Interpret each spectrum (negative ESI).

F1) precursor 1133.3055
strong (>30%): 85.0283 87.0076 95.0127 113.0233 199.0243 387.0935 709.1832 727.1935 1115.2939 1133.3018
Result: Neutral losses: H2O to 1115.2939. Energy setting: 27.5.

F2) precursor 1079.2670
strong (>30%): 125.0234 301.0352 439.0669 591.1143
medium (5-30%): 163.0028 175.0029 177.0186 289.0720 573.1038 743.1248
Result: Best ion formula, uncertain: C51H51O26-. Estimated probability 0.79. Energy setting: 27.5.
Peak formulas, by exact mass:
177.0186 C9H5O4-
289.0720 C15H13O6-
301.0352 C15H9O7-
439.0669 C22H15O10-
743.1248 C37H27O17-

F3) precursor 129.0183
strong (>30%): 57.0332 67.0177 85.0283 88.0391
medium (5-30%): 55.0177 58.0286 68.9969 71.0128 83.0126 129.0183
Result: Neutral losses: CO2 to 85.0283, C2H4O2 to 68.9969, C2H2O3 to 55.0177. Energy setting: 27.5.

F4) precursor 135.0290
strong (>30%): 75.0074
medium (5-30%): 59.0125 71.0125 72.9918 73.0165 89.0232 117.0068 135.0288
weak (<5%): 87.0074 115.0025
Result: Neutral losses: C2H4O2 to 75.0074, CH2O2 + H2O to 71.0125. Energy setting: 27.5.

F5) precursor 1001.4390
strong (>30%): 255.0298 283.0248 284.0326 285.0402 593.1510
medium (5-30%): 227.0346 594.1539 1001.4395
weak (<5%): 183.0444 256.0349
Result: Likely formula C51H70O20 ([M-H]-, ion C51H69O20-). Estimated probability 0.72. Energy setting: 27.5.
Peak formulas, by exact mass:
227.0346 C13H7O4-
284.0326 C15H8O6-•
285.0402 C15H9O6-
593.1510 C27H29O15-
1001.4395 C51H69O20- precursor

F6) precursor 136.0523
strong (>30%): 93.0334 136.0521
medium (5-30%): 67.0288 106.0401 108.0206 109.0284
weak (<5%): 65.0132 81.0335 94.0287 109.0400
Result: Neutral losses: C2H4 to 108.0206. Low-mass fragments fit 108.0206 C4H2N3O-. Energy setting: 27.5.

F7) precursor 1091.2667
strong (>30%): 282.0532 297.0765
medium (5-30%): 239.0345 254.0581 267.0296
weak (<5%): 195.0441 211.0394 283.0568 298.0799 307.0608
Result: Best ion formula, uncertain: C52H51O26-. Estimated probability 0.71. Energy setting: 27.5.
Peak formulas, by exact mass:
254.0581 C15H10O4-•
282.0532 C16H10O5-•
297.0765 C17H13O5-
Chance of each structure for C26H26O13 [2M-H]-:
6''-O-Malonylwistin, COc1ccc(-c2coc3cc(OC4OC(COC(=O)CC(=O)O)C(O)C(O)C4O)c(OC)cc3c2=O)cc1, p=0.30
not listed, p=0.70

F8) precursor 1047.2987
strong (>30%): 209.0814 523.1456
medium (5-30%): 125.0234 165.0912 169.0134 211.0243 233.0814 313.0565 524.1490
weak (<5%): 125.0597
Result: Best ion formula, uncertain: C48H55O26-. Energy setting: 27.5.

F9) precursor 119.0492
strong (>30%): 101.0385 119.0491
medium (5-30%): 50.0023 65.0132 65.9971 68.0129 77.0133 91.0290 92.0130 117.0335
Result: Neutral losses: H2O to 101.0385. Energy setting: 27.5.

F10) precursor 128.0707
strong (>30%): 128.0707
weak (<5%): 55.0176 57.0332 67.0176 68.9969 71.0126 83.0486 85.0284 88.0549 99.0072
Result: Neutral losses: CH3NO to 83.0486, C3H9N to 68.9969. Energy setting: 27.5.

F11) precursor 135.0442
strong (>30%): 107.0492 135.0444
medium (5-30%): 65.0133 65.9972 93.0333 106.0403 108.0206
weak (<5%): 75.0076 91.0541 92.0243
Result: Neutral losses: CO to 107.0492, C2H2O to 93.0333, CO2 to 91.0541. Low-mass fragments fit 108.0206 C4H2N3O-. Energy setting: 27.5.

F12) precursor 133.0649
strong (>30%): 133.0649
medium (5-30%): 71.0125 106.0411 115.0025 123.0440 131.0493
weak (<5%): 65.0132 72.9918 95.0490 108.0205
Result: Low-mass fragments fit 106.0411 C5H4N3-. Energy setting: 27.5.

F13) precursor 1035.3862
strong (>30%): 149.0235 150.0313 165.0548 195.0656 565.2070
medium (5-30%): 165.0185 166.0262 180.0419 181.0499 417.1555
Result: Low-mass fragments fit 166.0262 C6H4N3O3-, 150.0313 C6H4N3O2-. Energy setting: 27.5.

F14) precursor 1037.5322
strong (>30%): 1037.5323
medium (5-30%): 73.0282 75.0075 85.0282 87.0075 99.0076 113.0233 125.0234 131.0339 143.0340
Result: No confident match or formula. Energy setting: 27.5.

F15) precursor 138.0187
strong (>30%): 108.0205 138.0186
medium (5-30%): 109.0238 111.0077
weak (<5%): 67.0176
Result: Neutral losses: HCN to 111.0077. Low-mass fragments fit 108.0205 C4H2N3O-. Energy setting: 27.5.

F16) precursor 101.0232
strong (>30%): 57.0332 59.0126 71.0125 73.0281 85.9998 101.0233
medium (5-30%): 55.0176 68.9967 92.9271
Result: Neutral losses: CO to 73.0281, CH2O to 71.0125, C2H2O to 59.0126, CO2 to 57.0332. Energy setting: 27.5.

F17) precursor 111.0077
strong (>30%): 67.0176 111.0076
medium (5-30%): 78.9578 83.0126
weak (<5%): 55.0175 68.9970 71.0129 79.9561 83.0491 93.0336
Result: Neutral losses: CO to 83.0126, CO2 to 67.0176. Energy setting: 27.5.

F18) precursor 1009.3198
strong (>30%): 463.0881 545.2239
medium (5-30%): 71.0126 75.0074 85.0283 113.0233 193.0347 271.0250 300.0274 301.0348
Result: Best ion formula, uncertain: C46H57O25-. Energy setting: 27.5.

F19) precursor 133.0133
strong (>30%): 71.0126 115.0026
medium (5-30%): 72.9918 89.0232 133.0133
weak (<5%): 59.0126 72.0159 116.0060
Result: Neutral losses: H2O to 115.0026, C2H4O2 to 72.9918. Energy setting: 27.5.

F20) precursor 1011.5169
strong (>30%): 1011.5172
medium (5-30%): 71.0125 75.0074 85.0282 87.0075 96.9588 99.0076 101.0232 113.0234
weak (<5%): 73.0282
Result: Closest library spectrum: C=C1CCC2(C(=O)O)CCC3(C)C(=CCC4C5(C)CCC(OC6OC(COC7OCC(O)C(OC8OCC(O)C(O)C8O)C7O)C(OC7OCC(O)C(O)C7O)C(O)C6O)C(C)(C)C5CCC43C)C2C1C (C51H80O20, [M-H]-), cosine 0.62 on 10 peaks; too weak to name it. Energy setting: 27.5.

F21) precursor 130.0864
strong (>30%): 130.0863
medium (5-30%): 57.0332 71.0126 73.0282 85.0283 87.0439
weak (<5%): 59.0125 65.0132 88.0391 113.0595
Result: Neutral losses: C2H7N to 85.0283, C3H9N to 71.0126. Energy setting: 27.5.

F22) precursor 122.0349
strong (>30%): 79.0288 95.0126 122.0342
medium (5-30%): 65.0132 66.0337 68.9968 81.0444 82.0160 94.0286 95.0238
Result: Neutral losses: HCN to 95.0238, HNCO to 79.0288. Energy setting: 27.5.

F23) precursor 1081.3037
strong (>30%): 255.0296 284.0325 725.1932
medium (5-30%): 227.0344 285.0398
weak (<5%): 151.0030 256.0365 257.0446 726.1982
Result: Likely formula C47H56O26 ([M+HCOO]-, ion C48H57O28-). Estimated probability 0.80. Energy setting: 27.5.
Peak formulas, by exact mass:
227.0344 C13H7O4-
284.0325 C15H8O6-•
285.0398 C15H9O6-
725.1932 C32H37O19-

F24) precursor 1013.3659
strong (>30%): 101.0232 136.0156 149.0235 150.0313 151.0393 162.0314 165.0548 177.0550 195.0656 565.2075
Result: Low-mass fragments fit 150.0313 C6H4N3O2-. Energy setting: 27.5.

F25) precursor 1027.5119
strong (>30%): 983.5222 1027.5118
medium (5-30%): 71.0125 75.0075 85.0283 87.0076 99.0075 101.0232 113.0234 984.5285
Result: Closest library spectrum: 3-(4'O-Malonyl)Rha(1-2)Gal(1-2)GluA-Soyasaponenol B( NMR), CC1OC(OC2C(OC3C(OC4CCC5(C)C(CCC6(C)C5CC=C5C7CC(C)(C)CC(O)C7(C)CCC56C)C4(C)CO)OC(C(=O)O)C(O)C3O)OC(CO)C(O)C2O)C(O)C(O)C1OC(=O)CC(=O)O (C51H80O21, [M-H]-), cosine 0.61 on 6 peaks; too weak to name it. Neutral losses: CO2 to 983.5222. Energy setting: 27.5.

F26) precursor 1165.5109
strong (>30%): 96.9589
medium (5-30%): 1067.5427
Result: Best ion formula, uncertain: C54H85O25S-. Energy setting: 27.5.

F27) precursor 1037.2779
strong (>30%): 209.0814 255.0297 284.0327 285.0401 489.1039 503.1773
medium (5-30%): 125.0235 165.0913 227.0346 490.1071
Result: Likely formula C45H52O25 ([M+HCOO]-, ion C46H53O27-). Estimated probability 0.75. Energy setting: 27.5.
Peak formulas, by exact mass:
125.0235 C6H5O3-
165.0913 C10H13O2-
209.0814 C11H13O4-
227.0346 C13H7O4-
284.0327 C15H8O6-•
285.0401 C15H9O6-
489.1039 C23H21O12-
503.1773 C22H31O13-

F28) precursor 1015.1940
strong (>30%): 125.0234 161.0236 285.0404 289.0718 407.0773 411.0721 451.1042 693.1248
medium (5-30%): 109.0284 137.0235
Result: Best ion formula, uncertain: C52H39O22-. Estimated probability 0.82. Energy setting: 27.5.
Peak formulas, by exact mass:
161.0236 C9H5O3-
285.0404 C15H9O6-
289.0718 C15H13O6-
407.0773 C22H15O8-
411.0721 C21H15O9-
451.1042 C24H19O9-
693.1248 C37H25O14-

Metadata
Organism listed for the study: Indigofera bungeana
Instrument: Q Exactive
Project: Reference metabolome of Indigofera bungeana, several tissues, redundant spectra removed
